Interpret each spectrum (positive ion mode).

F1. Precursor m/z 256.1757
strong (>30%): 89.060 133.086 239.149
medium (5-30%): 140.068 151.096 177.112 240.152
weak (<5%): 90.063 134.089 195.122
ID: [M+NH4]+ of C10H22O6, probably pentaethylene glycol, OCCOCCOCCOCCOCCO. Class: Organooxygen compounds. Estimated probability 0.89. It comes off at 1.2 min.
Structure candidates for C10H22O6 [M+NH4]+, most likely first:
  0.89 pentaethylene glycol, OCCOCCOCCOCCOCCO
  0.11 none of these
Peak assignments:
  m/z 89.060 C4H9O2+ from *CCOCCO
  m/z 133.086 C6H13O3+ from *CCOCCOCCO
  m/z 151.096 C6H15O4+ from *OCCOCCOCCO
  m/z 177.112 C8H17O4+ from *CCOCCOCCOCCO
  m/z 239.149 C10H23O6+

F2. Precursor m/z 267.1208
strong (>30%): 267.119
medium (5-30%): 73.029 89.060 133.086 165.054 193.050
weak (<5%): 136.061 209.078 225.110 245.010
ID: Ion formula probably C12H20NaO5+. Estimated probability 0.64. It comes off at 1.2 min.
Peak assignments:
  m/z 73.029 C3H5O2+
  m/z 89.060 C4H9O2+
  m/z 133.086 C6H13O3+
  m/z 165.054 C9H9O3+
  m/z 209.078 C9H14NaO4+
  m/z 225.110 C10H18NaO4+
  m/z 267.119 precursor

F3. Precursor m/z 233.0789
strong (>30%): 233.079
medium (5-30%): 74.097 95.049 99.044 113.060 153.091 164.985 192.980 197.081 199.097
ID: Ion formula probably C11H14NaO4+. This scan alone may not settle the call. Estimated probability 0.87. It comes off at 1.3 min.
Peak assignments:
  m/z 95.049 C6H7O+
  m/z 99.044 C5H7O2+
  m/z 113.060 C6H9O2+
  m/z 153.091 C9H13O2+
  m/z 197.081 C10H13O4+
  m/z 233.079 precursor

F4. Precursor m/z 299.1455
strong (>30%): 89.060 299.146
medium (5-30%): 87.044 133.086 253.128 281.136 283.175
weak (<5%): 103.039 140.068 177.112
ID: Ion formula probably C13H24NaO6+. This scan alone may not settle the call. Estimated probability 0.69. It comes off at 1.3 min.
Peak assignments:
  m/z 87.044 C4H7O2+
  m/z 89.060 C4H9O2+
  m/z 103.039 C4H7O3+
  m/z 133.086 C6H13O3+
  m/z 177.112 C8H17O4+
  m/z 281.136 C13H22NaO5+
  m/z 299.146 precursor

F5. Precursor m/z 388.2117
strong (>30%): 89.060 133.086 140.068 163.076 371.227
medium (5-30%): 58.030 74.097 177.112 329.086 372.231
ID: Ion formula probably C22H30NO5+. Estimated probability 0.64. It comes off at 1.3 min.
Peak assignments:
  m/z 74.097 C4H12N+
  m/z 163.076 C10H11O2+

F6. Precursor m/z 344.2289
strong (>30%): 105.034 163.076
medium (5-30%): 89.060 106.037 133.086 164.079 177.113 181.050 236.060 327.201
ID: [M+NH4]+ of C14H30O8, probably heptaethylene glycol, OCCOCCOCCOCCOCCOCCOCCO. Class: Organooxygen compounds. Estimated probability 0.88. It comes off at 1.3 min.
Structure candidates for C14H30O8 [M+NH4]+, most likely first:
  0.88 heptaethylene glycol, OCCOCCOCCOCCOCCOCCOCCO
  0.12 none of these
Peak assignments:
  m/z 89.060 C4H9O2+ from *CCOCCO
  m/z 105.034 C7H5O+
  m/z 133.086 C6H13O3+ from *CCOCCOCCO
  m/z 163.076 C10H11O2+
  m/z 177.113 C8H17O4+ from *CCOCCOCCOCCO
  m/z 327.201 C14H31O8+

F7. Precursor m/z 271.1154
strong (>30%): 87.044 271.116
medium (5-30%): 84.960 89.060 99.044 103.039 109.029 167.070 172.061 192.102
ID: Ion formula probably C11H20NaO6+. Another ion of the same compound would help confirm this. Estimated probability 0.63. It comes off at 1.3 min.
Peak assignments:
  m/z 87.044 C4H7O2+
  m/z 89.060 C4H9O2+
  m/z 99.044 C5H7O2+
  m/z 103.039 C4H7O3+
  m/z 109.029 C6H5O2+
  m/z 167.070 C9H11O3+
  m/z 271.116 precursor

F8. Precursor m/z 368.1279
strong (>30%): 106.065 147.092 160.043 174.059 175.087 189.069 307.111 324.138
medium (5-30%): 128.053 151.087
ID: Tentatively CC1(C)SC(C(NC(=O)C(N)c2ccccc2)C(=O)O)NC1C(=O)O or a related isomer (C16H21N3O5S, [M+H]+). Class: Carboxylic acids and derivatives. Estimated probability 0.60. It comes off at 1.3 min.
Structure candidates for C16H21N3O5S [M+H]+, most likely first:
  0.60 CC1(C)SC(C(NC(=O)C(N)c2ccccc2)C(=O)O)NC1C(=O)O
  0.40 none of these
Peak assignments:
  m/z 106.065 C7H8N+
  m/z 128.053 C6H10NS+
  m/z 147.092 C9H11N2+
  m/z 151.087 C8H11N2O+
  m/z 160.043 C6H10NO2S+
  m/z 174.059 C7H12NO2S+
  m/z 175.087 C10H11N2O+
  m/z 307.111 C15H19N2O3S+
  m/z 324.138 C15H22N3O3S+

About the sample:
Source: Homo sapiens
Acquired on: Q Exactive
Material: feces
Extract: ethanol-water (9:1)
Method: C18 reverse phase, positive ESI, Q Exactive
Time: day 4
Tags: SEED, untargeted metabolomics, fecal
Repository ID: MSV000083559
